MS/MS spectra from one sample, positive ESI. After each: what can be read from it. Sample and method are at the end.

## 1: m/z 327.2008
peak(327.201, 100) (C14H31O8+ (precursor))
peak(325.204, 6)
peak(325.162, 8)
peak(309.174, 6)
peak(283.175, 13) (C12H27O7+ loss of C2H4O)
peak(265.166, 5) (C12H25O6+ loss of C2H6O2)
peak(239.142, 10)
peak(225.057, 4)
peak(221.134, 12)
peak(178.112, 5)
peak(177.112, 18) (C8H17O4+)
peak(133.085, 75) (C6H13O3+)
peak(90.063, 6)
peak(89.060, 76) (C4H9O2+)
Call: [M+H]+ of C14H30O8; best candidate, uncertain: heptaethylene glycol, OCCOCCOCCOCCOCCOCCOCCO. A better scan would help confirm this. Eluted at 127 s.
Structure candidates for C14H30O8 [M+H]+, most likely first: heptaethylene glycol, OCCOCCOCCOCCOCCOCCOCCO: 0.54 | not listed: 0.46

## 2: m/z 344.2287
peak(328.202, 11)
peak(327.200, 85) (C14H31O8+ loss of NH3)
peak(327.147, 7)
peak(221.132, 7)
peak(203.070, 4)
peak(185.082, 6) (C9H13O4+)
peak(177.111, 12)
peak(165.073, 4)
peak(164.078, 10)
peak(163.075, 100) (C10H11O2+)
peak(133.086, 30) (C6H13O3+ (*CCOCCOCCO))
peak(123.044, 12) (C7H7O2+)
peak(105.032, 17)
peak(89.059, 20) (C4H9O2+ (*CCOCCO))
Call: [M+NH4]+ of C14H30O8, probably heptaethylene glycol, OCCOCCOCCOCCOCCOCCOCCO. Class: Organooxygen compounds. Eluted at 128 s.
Structure candidates for C14H30O8 [M+NH4]+, most likely first: heptaethylene glycol, OCCOCCOCCOCCOCCOCCOCCO: 0.90 | not listed: 0.10

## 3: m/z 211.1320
peak(193.124, 16)
peak(170.067, 6)
peak(169.119, 51)
peak(165.051, 7)
peak(157.024, 7)
peak(153.092, 43) (C9H13O2+ loss of C3H6O)
peak(151.109, 15)
peak(149.060, 100) (C9H9O2+ loss of C3H10O)
peak(133.100, 8)
peak(129.023, 6)
peak(105.032, 28)
peak(99.045, 26) (C5H7O2+)
peak(95.086, 11) (C7H11+)
peak(95.050, 27) (C6H7O+)
Call: Likely formula C12H18O3 ([M+H]+, ion C12H19O3+). A better scan would help confirm this. Eluted at 130 s.

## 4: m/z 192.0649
peak(192.064, 23) (C10H10NO3+ (precursor))
peak(174.055, 27) (C10H8NO2+ loss of H2O)
peak(174.025, 4)
peak(147.065, 11)
peak(146.059, 100) (C9H8NO+ loss of CH2O2)
peak(132.045, 5) (C8H6NO+ (*C1C(O)=Nc2ccccc21))
peak(128.049, 9) (C9H6N+ loss of CH2O2 + H2O)
Call: [M+H]+ of C10H9NO3, probably (2-oxo-2,3-dihydro-1H-indol-3-yl)acetic acid, O=C(O)CC1C(O)=Nc2ccccc21. Eluted at 131 s.
Structure candidates for C10H9NO3 [M+H]+, most likely first: (2-oxo-2,3-dihydro-1H-indol-3-yl)acetic acid, O=C(O)CC1C(O)=Nc2ccccc21: 0.78 | 4-hydroxy-1,2-dihydroquinoline-2-carboxylic acid, O=C(O)C1C=C(O)c2ccccc2N1: 0.03 | not listed: 0.19

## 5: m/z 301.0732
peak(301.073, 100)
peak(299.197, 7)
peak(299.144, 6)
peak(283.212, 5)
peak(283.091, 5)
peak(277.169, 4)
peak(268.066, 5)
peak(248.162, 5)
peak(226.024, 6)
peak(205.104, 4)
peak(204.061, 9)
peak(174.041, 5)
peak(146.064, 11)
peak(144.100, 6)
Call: Ion formula probably C16H14ClN2O2+. A better scan would help confirm this. Eluted at 132 s.

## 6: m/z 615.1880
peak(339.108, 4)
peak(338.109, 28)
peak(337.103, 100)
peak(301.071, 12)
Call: Ranked ion formulas (unconfirmed): C22H35N2O18+ 0.11. Eluted at 133 s.

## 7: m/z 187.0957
peak(187.096, 85) (C9H15O4+ (precursor))
peak(173.049, 8)
peak(169.088, 29)
peak(160.057, 10)
peak(153.085, 17)
peak(152.082, 11)
peak(151.076, 16)
peak(141.087, 24)
peak(140.080, 12)
peak(132.046, 8)
peak(123.080, 100) (C8H11O+ loss of CH2O2 + H2O)
peak(95.085, 37) (C7H11+ loss of C2H4O4)
peak(81.070, 28) (C6H9+)
peak(79.056, 7)
Call: Likely formula C9H14O4 ([M+H]+, ion C9H15O4+). A better scan would help confirm this. Eluted at 134 s.

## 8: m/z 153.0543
peak(153.054, 100) (C8H9O3+ (precursor))
peak(149.054, 5)
peak(140.044, 4)
peak(135.089, 6)
peak(131.034, 4)
peak(125.059, 49) (C7H9O2+ loss of CO)
peak(124.049, 5)
peak(117.037, 4)
peak(111.044, 10) (C6H7O2+ loss of C2H2O)
peak(110.034, 6)
peak(94.034, 4)
peak(93.068, 4)
peak(93.033, 17) (C6H5O+ loss of C2H4O2)
peak(91.051, 4)
Call: Likely formula C8H8O3 ([M+H]+, ion C8H9O3+). A better scan would help confirm this. Eluted at 134 s.
Structure candidates for C8H8O3 [M+H]+, most likely first: Vanillin, COc1cc(C=O)ccc1O: 0.24 | 3-Methylsalicylic acid, Cc1cccc(C(=O)O)c1O: 0.05 | not listed: 0.71

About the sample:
Species: Homo sapiens
Acquired on: maXis
Material: feces
Title: Danone fermentation study
Keywords: fecal, fermentation, fermented foods
